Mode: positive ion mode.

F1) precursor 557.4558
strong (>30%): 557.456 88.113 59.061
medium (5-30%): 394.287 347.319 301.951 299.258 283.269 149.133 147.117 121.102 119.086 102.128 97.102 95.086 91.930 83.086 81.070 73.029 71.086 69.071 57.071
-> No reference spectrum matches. Formula candidates: C31H61N2O6+ 0.09. By mass alone: 149.133 C11H17+, 121.102 C9H13+, 102.128 C6H16N+, 97.102 C7H13+, 95.086 C7H11+, 88.113 C5H14N+, 83.086 C6H11+, 81.070 C6H9+, 73.029 C3H5O2+, 71.086 C5H11+, 69.071 C5H9+, 59.061 C2H7N2+, 57.071 C4H9+. Eluted at 6.2 min.

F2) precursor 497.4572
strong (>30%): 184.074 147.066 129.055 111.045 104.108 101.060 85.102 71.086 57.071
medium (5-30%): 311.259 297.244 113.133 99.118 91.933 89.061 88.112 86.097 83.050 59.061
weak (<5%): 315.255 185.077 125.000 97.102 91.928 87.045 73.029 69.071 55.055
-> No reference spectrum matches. No confident formula. By mass alone: 113.133 C8H17+, 104.108 C5H14NO+, 99.118 C7H15+, 89.061 C4H9O2+, 88.112 C5H14N+, 86.097 C5H12N+, 85.102 C6H13+, 71.086 C5H11+, 59.061 C2H7N2+, 57.071 C4H9+. Commonly read as 104.108 (choline), though other structures fit. Eluted at 6.2 min.

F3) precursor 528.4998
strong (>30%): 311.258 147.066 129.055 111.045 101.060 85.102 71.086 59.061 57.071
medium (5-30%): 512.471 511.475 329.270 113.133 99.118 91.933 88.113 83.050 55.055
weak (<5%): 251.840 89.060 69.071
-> C32H66NO4+; most likely C32H62O4 as [M+NH4]+. No structure assigned. Eluted at 6.3 min.
Structure candidates for C32H62O4 [M+NH4]+, most likely first: bis(11-methyldodecyl) hexanedioate, CC(C)CCCCCCCCCCOC(=O)CCCCC(=O)OCCCCCCCCCCC(C)C 0.16; ditridecyl hexanedioate, CCCCCCCCCCCCCOC(=O)CCCCC(=O)OCCCCCCCCCCCCC 0.12; not listed 0.72
Annotated peaks: 512.471: C31H62NO4+ loss of CH4; 511.475: C32H63O4+ loss of NH3; 329.270: C19H37O4+; 147.066: C6H11O4+; 129.055: C6H9O3+; 113.133: C8H17+; 111.045: C6H7O2+; 101.060: C5H9O2+; 99.118: C7H15+; 85.102: C6H13+; 83.050: C5H7O+; 71.086: C5H11+; 57.071: C4H9+; 55.055: C4H7+

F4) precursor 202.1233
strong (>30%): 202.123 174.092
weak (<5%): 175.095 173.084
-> [M+H]+ of C13H15NO; best candidate, uncertain: 6-ethoxy-2,4-dimethylquinoline, CCOc1ccc2nc(C)cc(C)c2c1. Class: Quinolines and derivatives. Eluted at 6.3 min.
Structure candidates for C13H15NO [M+H]+, most likely first: 6-ethoxy-2,4-dimethylquinoline, CCOc1ccc2nc(C)cc(C)c2c1 0.67; not listed 0.33
Annotated peaks: 202.123: precursor; 174.092: C11H12NO+ loss of C2H4

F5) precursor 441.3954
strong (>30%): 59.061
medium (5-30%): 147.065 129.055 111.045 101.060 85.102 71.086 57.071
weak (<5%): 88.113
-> C27H53O4+; most likely C27H52O4 as [M+H]+. No structure assigned. Eluted at 6.3 min.
Structure candidates for C27H52O4 [M+H]+, most likely first: CCCCCCCCCCCCCOC(=O)CCCCC(=O)OCCCCCCCC (in silico) 0.14; not listed 0.86
Annotated peaks: 147.065: C6H11O4+; 129.055: C6H9O3+; 111.045: C6H7O2+; 101.060: C5H9O2+; 85.102: C6H13+; 71.086: C5H11+; 57.071: C4H9+

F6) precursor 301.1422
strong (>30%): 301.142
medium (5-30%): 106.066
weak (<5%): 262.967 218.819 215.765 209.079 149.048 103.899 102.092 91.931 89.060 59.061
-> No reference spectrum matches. No confident formula. By mass alone: 106.066 C7H8N+, 89.060 C4H9O2+, 59.061 C2H7N2+. Commonly read as 89.060 (polyethylene glycol unit), though other structures fit. Eluted at 6.4 min.

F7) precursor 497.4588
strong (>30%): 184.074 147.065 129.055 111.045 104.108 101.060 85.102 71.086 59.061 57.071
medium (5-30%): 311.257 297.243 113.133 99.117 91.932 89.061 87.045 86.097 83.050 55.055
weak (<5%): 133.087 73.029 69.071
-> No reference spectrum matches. No confident formula. By mass alone: 113.133 C8H17+, 104.108 C5H14NO+, 99.117 C7H15+, 89.061 C4H9O2+, 87.045 C4H7O2+, 86.097 C5H12N+, 85.102 C6H13+, 71.086 C5H11+, 59.061 C2H7N2+, 57.071 C4H9+, 55.055 C4H7+. Commonly read as 104.108 (choline), though other structures fit. Eluted at 6.4 min.

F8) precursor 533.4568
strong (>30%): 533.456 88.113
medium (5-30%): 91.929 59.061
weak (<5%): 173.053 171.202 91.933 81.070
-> Composition C32H62NaO4+; not identified further. This ion alone may not settle the call. Much of the strong signal is not assigned to this ion. Eluted at 6.4 min.

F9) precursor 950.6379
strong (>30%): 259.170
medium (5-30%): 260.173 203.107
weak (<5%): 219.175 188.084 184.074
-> Best ion formula, uncertain: C56H88NO11+. Eluted at 6.4 min.
Annotated peaks: 259.170: C17H23O2+; 203.107: C13H15O2+

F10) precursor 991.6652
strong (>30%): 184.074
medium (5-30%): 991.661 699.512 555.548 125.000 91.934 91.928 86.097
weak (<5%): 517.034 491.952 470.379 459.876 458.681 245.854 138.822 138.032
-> Tentatively the lipid LPC 16:0 or its isomer PC O-16:0 (C24H50NO7P, [2M+H]+). This ion alone may not settle the call. Eluted at 6.5 min.
Annotated peaks: 699.512: C36H77O8P2+; 555.548: C34H71N2O3+; 184.074: C5H15NO4P+; 125.000: C2H6O4P+; 86.097: C5H12N+

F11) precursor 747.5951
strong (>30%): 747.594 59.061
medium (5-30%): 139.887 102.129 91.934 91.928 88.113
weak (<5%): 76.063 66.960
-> Best ion formula, uncertain: C42H84O8P+. A better scan would help confirm this. Eluted at 6.5 min.

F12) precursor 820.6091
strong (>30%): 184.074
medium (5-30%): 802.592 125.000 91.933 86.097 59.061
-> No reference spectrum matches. No confident formula. By mass alone: 86.097 C5H12N+, 59.061 C2H7N2+. Eluted at 6.5 min.

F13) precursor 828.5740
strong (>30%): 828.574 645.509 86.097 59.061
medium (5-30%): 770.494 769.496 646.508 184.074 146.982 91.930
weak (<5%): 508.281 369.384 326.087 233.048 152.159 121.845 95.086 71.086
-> Tentatively the lipid PC 35:1;O2 (C43H84NO10P, [M+Na]+). Eluted at 6.5 min.
Annotated peaks: 828.574: precursor; 770.494: C39H74NNaO10P+ loss of C4H10; 146.982: C2H5NaO4P+; 95.086: C7H11+; 86.097: C5H12N+; 71.086: C5H11+

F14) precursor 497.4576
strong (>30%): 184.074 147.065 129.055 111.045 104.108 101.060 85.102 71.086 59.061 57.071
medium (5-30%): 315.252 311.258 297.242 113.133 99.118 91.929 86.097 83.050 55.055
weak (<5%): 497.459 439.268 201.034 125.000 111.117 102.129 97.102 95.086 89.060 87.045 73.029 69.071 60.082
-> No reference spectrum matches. No confident formula. By mass alone: 113.133 C8H17+, 104.108 C5H14NO+, 99.118 C7H15+, 86.097 C5H12N+, 85.102 C6H13+, 71.086 C5H11+, 59.061 C2H7N2+, 57.071 C4H9+, 55.055 C4H7+. Commonly read as 104.108 (choline), though other structures fit. Eluted at 6.5 min.

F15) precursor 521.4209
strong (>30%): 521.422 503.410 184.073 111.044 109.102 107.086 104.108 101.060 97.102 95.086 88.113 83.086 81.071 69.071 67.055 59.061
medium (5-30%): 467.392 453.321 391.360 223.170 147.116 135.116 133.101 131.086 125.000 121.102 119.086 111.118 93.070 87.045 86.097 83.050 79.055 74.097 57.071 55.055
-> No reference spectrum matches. No confident formula. Precursor loses H2O to 503.410, 3 H2O to 467.392. By mass alone: 131.086 C10H11+, 121.102 C9H13+, 119.086 C9H11+, 111.118 C8H15+, 109.102 C8H13+, 107.086 C8H11+, 104.108 C5H14NO+, 97.102 C7H13+, 95.086 C7H11+, 93.070 C7H9+, 88.113 C5H14N+, 87.045 C4H7O2+, 86.097 C5H12N+, 83.086 C6H11+, 81.071 C6H9+, 79.055 C6H7+, 74.097 C4H12N+, 69.071 C5H9+, 67.055 C5H7+, 59.061 C2H7N2+, 57.071 C4H9+, 55.055 C4H7+. Commonly read as 104.108 (choline), though other structures fit. Eluted at 6.6 min.

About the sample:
Species: Homo sapiens
Acquired on: Q-Exactive
Preparation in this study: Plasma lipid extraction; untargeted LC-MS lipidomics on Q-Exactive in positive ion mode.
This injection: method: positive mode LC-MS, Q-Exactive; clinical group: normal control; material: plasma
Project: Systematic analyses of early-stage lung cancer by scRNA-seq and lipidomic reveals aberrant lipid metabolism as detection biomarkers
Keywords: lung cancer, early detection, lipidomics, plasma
